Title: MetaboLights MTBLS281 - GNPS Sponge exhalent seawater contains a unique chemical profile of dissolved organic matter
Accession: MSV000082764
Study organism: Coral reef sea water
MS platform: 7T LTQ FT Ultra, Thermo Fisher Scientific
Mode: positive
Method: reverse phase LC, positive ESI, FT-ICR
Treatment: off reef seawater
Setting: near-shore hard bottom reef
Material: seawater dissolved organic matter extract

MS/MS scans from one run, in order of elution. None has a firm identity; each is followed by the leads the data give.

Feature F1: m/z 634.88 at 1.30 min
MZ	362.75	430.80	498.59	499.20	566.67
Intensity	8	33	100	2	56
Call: Reads as inorganic or metal-containing ion. Estimated probability 0.65.

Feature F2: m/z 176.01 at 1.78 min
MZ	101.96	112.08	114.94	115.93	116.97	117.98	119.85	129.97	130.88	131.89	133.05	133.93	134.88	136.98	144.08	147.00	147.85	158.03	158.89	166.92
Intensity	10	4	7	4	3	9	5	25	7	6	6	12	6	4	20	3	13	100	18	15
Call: Reads as inorganic or metal-containing ion. Estimated probability 0.65.

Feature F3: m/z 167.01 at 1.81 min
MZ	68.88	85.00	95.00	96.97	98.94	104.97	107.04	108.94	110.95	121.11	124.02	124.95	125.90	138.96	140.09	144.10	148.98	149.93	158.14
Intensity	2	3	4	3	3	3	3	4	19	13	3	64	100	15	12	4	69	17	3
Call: Reads as inorganic or metal-containing ion. Estimated probability 0.65.

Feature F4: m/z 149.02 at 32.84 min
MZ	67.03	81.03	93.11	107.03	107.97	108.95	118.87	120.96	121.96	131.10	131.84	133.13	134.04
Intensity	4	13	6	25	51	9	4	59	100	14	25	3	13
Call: Reads as inorganic or metal-containing ion. Estimated probability 0.65.
